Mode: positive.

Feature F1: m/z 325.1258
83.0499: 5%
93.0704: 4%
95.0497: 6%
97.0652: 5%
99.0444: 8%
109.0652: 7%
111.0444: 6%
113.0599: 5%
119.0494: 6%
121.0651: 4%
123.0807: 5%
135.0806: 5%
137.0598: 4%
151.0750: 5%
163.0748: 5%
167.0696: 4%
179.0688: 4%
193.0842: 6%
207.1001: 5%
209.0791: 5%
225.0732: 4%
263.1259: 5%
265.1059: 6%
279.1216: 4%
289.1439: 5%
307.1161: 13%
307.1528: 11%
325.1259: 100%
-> Tentative composition C14H22NaO7+. A better scan would help confirm this. Observed at 275 s.
Peaks:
- m/z 83.0499 C5H7O+
- m/z 93.0704 C7H9+
- m/z 95.0497 C6H7O+
- m/z 97.0652 C6H9O+
- m/z 99.0444 C5H7O2+
- m/z 109.0652 C7H9O+
- m/z 111.0444 C6H7O2+
- m/z 113.0599 C6H9O2+
- m/z 119.0494 C8H7O+
- m/z 121.0651 C8H9O+
- m/z 137.0598 C8H9O2+
- m/z 151.0750 C9H11O2+
- m/z 163.0748 C10H11O2+
- m/z 179.0688 C8H12NaO3+
- m/z 193.0842 C9H14NaO3+
- m/z 207.1001 C10H16NaO3+
- m/z 209.0791 C9H14NaO4+
- m/z 225.0732 C9H14NaO5+
- m/z 263.1259 C13H20NaO4+ loss of CH2O3
- m/z 265.1059 C12H18NaO5+ loss of C2H4O2
- m/z 279.1216 C13H20NaO5+ loss of CH2O2
- m/z 307.1161 C14H20NaO6+ loss of H2O
- m/z 325.1259 precursor

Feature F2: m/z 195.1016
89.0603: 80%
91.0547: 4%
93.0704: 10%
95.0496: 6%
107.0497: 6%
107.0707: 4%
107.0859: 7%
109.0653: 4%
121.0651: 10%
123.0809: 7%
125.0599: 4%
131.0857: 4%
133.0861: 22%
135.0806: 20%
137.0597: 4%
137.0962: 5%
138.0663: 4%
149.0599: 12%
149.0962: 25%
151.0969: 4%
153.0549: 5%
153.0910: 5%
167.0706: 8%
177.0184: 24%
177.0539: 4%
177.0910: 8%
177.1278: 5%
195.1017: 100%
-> Ion C11H15O3+, likely [M+H]+ of C11H14O3; structure open. Observed at 63 s.
Peaks:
- m/z 91.0547 C7H7+
- m/z 93.0704 C7H9+
- m/z 95.0496 C6H7O+
- m/z 107.0497 C7H7O+ loss of C4H8O2
- m/z 107.0707 C4H11O3+ loss of C7H4
- m/z 107.0859 C8H11+ loss of C3H4O3
- m/z 109.0653 C7H9O+ loss of C4H6O2
- m/z 121.0651 C8H9O+ loss of C3H6O2
- m/z 125.0599 C7H9O2+ loss of C4H6O
- m/z 131.0857 C10H11+ loss of CH2O2 + H2O
- m/z 137.0597 C8H9O2+ loss of C3H6O
- m/z 149.0599 C9H9O2+ loss of C2H6O
- m/z 153.0549 C8H9O3+ loss of C3H6
- m/z 153.0910 C9H13O2+ loss of C2H2O
- m/z 167.0706 C9H11O3+ loss of C2H4
- m/z 177.0910 C11H13O2+ loss of H2O
- m/z 195.1017 precursor

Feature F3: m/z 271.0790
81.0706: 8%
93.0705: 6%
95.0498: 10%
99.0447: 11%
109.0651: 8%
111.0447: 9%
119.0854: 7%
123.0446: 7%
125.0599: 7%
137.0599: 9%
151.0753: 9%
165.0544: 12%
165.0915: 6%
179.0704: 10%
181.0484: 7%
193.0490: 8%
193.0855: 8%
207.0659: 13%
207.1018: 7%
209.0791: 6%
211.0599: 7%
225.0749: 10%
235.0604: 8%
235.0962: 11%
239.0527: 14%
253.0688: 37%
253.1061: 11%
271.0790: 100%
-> Tentative composition C10H16NaO7+. Observed at 59 s.
Peaks:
- m/z 81.0706 C6H9+
- m/z 93.0705 C7H9+
- m/z 95.0498 C6H7O+
- m/z 99.0447 C5H7O2+
- m/z 109.0651 C7H9O+
- m/z 111.0447 C6H7O2+
- m/z 119.0854 C9H11+
- m/z 123.0446 C7H7O2+
- m/z 125.0599 C7H9O2+
- m/z 137.0599 C8H9O2+
- m/z 151.0753 C9H11O2+
- m/z 165.0544 C9H9O3+
- m/z 179.0704 C10H11O3+ loss of H5NaO4
- m/z 181.0484 C7H10NaO4+ loss of C3H6O3
- m/z 209.0791 C9H14NaO4+ loss of CH2O3
- m/z 211.0599 C10H11O5+ loss of H5NaO2
- m/z 239.0527 C9H12NaO6+ loss of CH4O
- m/z 253.0688 C10H14NaO6+ loss of H2O
- m/z 271.0790 precursor

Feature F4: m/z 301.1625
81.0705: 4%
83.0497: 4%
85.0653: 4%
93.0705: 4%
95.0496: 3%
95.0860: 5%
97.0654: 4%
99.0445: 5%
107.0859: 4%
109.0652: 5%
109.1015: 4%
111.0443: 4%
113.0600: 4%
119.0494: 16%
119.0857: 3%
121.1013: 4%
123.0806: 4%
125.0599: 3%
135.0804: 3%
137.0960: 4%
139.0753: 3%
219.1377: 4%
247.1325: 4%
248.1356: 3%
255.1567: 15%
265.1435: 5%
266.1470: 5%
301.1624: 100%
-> Ion C13H26NaO6+, likely [M+Na]+ of C13H26O6; structure open. Another ion of the same compound would help confirm this. Observed at 348 s.
Peaks:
- m/z 81.0705 C6H9+
- m/z 83.0497 C5H7O+
- m/z 85.0653 C5H9O+
- m/z 93.0705 C7H9+
- m/z 95.0496 C6H7O+
- m/z 95.0860 C7H11+
- m/z 97.0654 C6H9O+
- m/z 99.0445 C5H7O2+
- m/z 107.0859 C8H11+
- m/z 109.0652 C7H9O+
- m/z 109.1015 C8H13+
- m/z 111.0443 C6H7O2+
- m/z 113.0600 C6H9O2+
- m/z 119.0494 C8H7O+
- m/z 119.0857 C9H11+
- m/z 125.0599 C7H9O2+
- m/z 139.0753 C8H11O2+
- m/z 255.1567 C12H24NaO4+ loss of CH2O2
- m/z 301.1624 precursor

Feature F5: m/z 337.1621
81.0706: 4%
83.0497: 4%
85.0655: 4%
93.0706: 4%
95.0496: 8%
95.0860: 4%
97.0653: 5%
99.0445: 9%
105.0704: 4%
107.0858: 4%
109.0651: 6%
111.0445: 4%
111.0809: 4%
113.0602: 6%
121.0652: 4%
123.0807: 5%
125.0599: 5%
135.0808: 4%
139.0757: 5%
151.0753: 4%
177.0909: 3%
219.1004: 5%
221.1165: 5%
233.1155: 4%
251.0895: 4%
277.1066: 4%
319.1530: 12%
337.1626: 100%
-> Tentative composition C16H26NaO6+. Observed at 342 s.
Peaks:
- m/z 81.0706 C6H9+
- m/z 83.0497 C5H7O+
- m/z 85.0655 C5H9O+
- m/z 93.0706 C7H9+
- m/z 95.0496 C6H7O+
- m/z 95.0860 C7H11+
- m/z 97.0653 C6H9O+
- m/z 99.0445 C5H7O2+
- m/z 105.0704 C8H9+
- m/z 107.0858 C8H11+
- m/z 109.0651 C7H9O+
- m/z 111.0445 C6H7O2+
- m/z 111.0809 C7H11O+
- m/z 113.0602 C6H9O2+
- m/z 121.0652 C8H9O+
- m/z 125.0599 C7H9O2+
- m/z 139.0757 C8H11O2+
- m/z 151.0753 C9H11O2+
- m/z 177.0909 C11H13O2+
- m/z 219.1004 C11H16NaO3+
- m/z 233.1155 C12H18NaO3+
- m/z 251.0895 C11H16NaO5+ loss of C5H10O
- m/z 319.1530 C16H24NaO5+ loss of H2O
- m/z 337.1626 precursor

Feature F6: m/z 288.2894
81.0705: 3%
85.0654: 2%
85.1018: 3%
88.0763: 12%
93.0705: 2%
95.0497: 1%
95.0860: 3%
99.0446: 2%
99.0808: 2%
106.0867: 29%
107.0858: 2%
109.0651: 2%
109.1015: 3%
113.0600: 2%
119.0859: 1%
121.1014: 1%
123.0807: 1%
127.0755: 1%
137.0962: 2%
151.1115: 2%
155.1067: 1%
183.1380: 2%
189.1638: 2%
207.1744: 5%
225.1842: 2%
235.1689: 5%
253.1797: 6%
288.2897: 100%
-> Tentative composition C17H38NO2+. Observed at 530 s.
Chance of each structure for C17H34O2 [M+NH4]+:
- Methyl hexadecanoate, CCCCCCCCCCCCCCCC(=O)OC: 0.30
- FA 17:0, CCCCCCCCCCCCCCCCC(=O)O: 0.12
- something else: 0.58
Peaks:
- m/z 81.0705 C6H9+
- m/z 85.0654 C5H9O+
- m/z 85.1018 C6H13+
- m/z 88.0763 C4H10NO+
- m/z 93.0705 C7H9+
- m/z 95.0860 C7H11+
- m/z 99.0808 C6H11O+
- m/z 106.0867 C4H12NO2+
- m/z 107.0858 C8H11+
- m/z 109.1015 C8H13+
- m/z 288.2897 precursor

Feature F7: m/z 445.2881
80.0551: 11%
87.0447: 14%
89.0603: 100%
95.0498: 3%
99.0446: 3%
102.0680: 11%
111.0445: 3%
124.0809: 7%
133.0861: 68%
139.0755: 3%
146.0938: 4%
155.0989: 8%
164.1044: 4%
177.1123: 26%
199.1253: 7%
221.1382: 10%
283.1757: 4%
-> Small ions: 89.0603 C4H9O2+, 87.0447 C4H7O2+. Observed at 319 s.

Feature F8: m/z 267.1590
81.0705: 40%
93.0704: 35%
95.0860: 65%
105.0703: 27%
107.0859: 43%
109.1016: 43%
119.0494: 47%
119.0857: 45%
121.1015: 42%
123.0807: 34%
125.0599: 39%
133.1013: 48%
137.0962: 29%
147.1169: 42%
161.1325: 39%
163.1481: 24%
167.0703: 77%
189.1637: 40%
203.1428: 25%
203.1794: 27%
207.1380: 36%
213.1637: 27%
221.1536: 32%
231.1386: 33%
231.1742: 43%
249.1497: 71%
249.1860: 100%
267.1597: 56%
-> Ion formula C15H23O4+; adduct and structure open. Observed at 483 s.
Peaks:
- m/z 81.0705 C6H9+
- m/z 93.0704 C7H9+
- m/z 95.0860 C7H11+
- m/z 105.0703 C8H9+
- m/z 107.0859 C8H11+
- m/z 109.1016 C8H13+
- m/z 119.0494 C8H7O+
- m/z 119.0857 C9H11+
- m/z 125.0599 C7H9O2+
- m/z 147.1169 C11H15+
- m/z 161.1325 C12H17+
- m/z 163.1481 C12H19+
- m/z 167.0703 C9H11O3+
- m/z 189.1637 C14H21+ loss of CH2O4
- m/z 203.1428 C14H19O+ loss of CH2O2 + H2O
- m/z 207.1380 C13H19O2+ loss of C2H4O2
- m/z 221.1536 C14H21O2+ loss of CH2O2
- m/z 231.1386 C15H19O2+ loss of 2 H2O
- m/z 249.1497 C15H21O3+ loss of H2O
- m/z 267.1597 precursor

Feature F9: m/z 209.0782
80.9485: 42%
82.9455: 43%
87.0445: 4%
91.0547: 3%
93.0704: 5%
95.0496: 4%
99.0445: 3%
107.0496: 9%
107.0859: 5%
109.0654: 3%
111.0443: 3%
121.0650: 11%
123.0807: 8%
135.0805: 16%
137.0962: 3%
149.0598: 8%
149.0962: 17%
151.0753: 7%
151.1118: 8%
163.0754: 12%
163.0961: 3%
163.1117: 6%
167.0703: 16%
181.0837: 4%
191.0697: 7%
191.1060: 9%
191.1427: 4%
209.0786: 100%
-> Tentative composition C9H14NaO4+. Observed at 45 s.

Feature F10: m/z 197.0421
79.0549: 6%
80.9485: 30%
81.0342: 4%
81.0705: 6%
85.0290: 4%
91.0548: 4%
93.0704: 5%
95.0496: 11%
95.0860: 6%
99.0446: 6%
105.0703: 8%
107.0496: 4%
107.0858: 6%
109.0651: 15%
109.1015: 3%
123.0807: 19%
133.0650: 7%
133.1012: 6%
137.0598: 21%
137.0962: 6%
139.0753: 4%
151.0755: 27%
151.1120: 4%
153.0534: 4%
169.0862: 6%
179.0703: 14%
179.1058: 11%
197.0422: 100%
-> Tentative composition C7H10NaO5+. Observed at 41 s.

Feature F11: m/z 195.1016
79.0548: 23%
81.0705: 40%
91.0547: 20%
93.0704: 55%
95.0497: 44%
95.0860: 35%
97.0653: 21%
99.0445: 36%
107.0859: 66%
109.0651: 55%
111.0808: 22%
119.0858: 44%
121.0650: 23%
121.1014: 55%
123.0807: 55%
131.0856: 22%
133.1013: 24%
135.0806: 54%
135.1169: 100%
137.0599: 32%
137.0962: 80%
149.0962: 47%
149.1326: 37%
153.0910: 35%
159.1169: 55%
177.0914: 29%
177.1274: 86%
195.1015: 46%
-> Ion C11H15O3+, likely [M+H]+ of C11H14O3; structure open. Observed at 385 s.
Peaks:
- m/z 79.0548 C6H7+
- m/z 81.0705 C6H9+
- m/z 91.0547 C7H7+
- m/z 93.0704 C7H9+
- m/z 95.0497 C6H7O+
- m/z 95.0860 C7H11+
- m/z 97.0653 C6H9O+ loss of C5H6O2
- m/z 99.0445 C5H7O2+ loss of C6H8O
- m/z 107.0859 C8H11+ loss of C3H4O3
- m/z 109.0651 C7H9O+ loss of C4H6O2
- m/z 111.0808 C7H11O+ loss of C4H4O2
- m/z 119.0858 C9H11+ loss of C2H4O3
- m/z 121.0650 C8H9O+ loss of C3H6O2
- m/z 131.0856 C10H11+ loss of CH2O2 + H2O
- m/z 137.0599 C8H9O2+ loss of C3H6O
- m/z 153.0910 C9H13O2+ loss of C2H2O
- m/z 177.0914 C11H13O2+ loss of H2O
- m/z 195.1015 precursor

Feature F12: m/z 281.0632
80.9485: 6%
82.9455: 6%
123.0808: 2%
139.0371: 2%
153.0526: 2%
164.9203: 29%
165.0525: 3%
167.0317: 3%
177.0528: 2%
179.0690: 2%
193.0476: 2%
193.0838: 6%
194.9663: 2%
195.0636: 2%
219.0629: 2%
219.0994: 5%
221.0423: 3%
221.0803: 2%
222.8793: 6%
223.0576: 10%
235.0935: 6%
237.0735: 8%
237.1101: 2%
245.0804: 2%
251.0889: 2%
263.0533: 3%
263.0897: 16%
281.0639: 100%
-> Ion formula C11H14NaO7+; adduct and structure open. Another ion of the same compound would help confirm this. Observed at 45 s.

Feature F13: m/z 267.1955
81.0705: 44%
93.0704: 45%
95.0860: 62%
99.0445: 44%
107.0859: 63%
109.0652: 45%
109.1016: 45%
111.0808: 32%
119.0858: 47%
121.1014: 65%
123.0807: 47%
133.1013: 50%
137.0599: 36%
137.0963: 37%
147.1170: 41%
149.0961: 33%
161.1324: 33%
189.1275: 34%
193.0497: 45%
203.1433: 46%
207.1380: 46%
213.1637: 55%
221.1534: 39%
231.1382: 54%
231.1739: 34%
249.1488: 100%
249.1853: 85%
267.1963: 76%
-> Ion formula C16H27O3+; adduct and structure open. Observed at 439 s.
Peaks:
- m/z 81.0705 C6H9+
- m/z 93.0704 C7H9+
- m/z 95.0860 C7H11+
- m/z 99.0445 C5H7O2+
- m/z 107.0859 C8H11+
- m/z 109.0652 C7H9O+
- m/z 109.1016 C8H13+
- m/z 111.0808 C7H11O+
- m/z 119.0858 C9H11+
- m/z 137.0599 C8H9O2+
- m/z 147.1170 C11H15+
- m/z 161.1324 C12H17+
- m/z 189.1275 C13H17O+ loss of C3H10O2
- m/z 203.1433 C14H19O+ loss of C2H8O2
- m/z 207.1380 C13H19O2+ loss of C3H8O
- m/z 213.1637 C16H21+ loss of 3 H2O
- m/z 221.1534 C14H21O2+ loss of C2H6O
- m/z 249.1853 C16H25O2+ loss of H2O
- m/z 267.1963 precursor

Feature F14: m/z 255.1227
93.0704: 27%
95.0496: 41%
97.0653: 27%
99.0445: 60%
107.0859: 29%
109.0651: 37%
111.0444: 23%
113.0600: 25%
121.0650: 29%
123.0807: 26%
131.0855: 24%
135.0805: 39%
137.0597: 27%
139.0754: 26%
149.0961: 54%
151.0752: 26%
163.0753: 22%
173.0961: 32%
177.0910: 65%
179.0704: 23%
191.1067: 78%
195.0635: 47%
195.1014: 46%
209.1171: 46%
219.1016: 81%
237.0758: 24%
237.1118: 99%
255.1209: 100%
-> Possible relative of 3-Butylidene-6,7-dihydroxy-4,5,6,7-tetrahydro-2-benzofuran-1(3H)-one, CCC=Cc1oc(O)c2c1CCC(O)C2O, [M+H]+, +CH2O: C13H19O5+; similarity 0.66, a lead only. Ranked ion formulas (unconfirmed): C13H19O5+ (83% of fragment height). Top candidate: [M+H]+ of C13H18O5. Assuming C13H19O5+: main product ions: 237.1118 C13H17O4+, 219.1016 C13H15O3+, 209.1171 C12H17O3+, 195.1014 C11H15O3+, 191.1067 C12H15O2+, 179.0704 C10H11O3+, 177.0910 C11H13O2+, 173.0961 C12H13O+, 163.0753 C10H11O2+, 151.0752 C9H11O2+, 139.0754 C8H11O2+, 137.0597 C8H9O2+, 131.0855 C10H11+, 121.0650 C8H9O+, 113.0600 C6H9O2+, 111.0444 C6H7O2+, 109.0651 C7H9O+, 107.0859 C8H11+, 99.0445 C5H7O2+, 97.0653 C6H9O+, 95.0496 C6H7O+, 93.0704 C7H9+. Precursor loses H2O to 237.1118, 2 H2O to 219.1016, CH2O2 to 209.1171, CH2O2 + H2O to 191.1067. Observed at 220 s.

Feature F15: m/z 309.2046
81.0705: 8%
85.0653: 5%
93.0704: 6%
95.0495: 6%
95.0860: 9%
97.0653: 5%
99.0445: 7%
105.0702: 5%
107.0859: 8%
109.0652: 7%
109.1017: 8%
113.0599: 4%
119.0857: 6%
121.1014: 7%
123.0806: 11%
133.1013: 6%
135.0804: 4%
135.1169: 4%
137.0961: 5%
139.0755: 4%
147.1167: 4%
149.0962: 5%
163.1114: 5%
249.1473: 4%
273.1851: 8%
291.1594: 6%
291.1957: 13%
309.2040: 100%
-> Precursor loses H2O to 291.1957, 2 H2O to 273.1851. Small ions: 147.1167 C11H15+, 135.1169 C10H15+, 119.0857 C9H11+, 113.0599 C6H9O2+, 109.1017 C8H13+, 109.0652 C7H9O+, 107.0859 C8H11+, 105.0702 C8H9+, 99.0445 C5H7O2+, 97.0653 C6H9O+, 95.0860 C7H11+, 95.0495 C6H7O+, 93.0704 C7H9+, 85.0653 C5H9O+, 81.0705 C6H9+. Observed at 482 s.

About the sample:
Source given for the study: Lingulodinium
Mass spectrometer: Q Exactive
Method: positive mode
Material: sea spray aerosol (PPL extracted)
Setting: coastal pier, red tide bloom
Project: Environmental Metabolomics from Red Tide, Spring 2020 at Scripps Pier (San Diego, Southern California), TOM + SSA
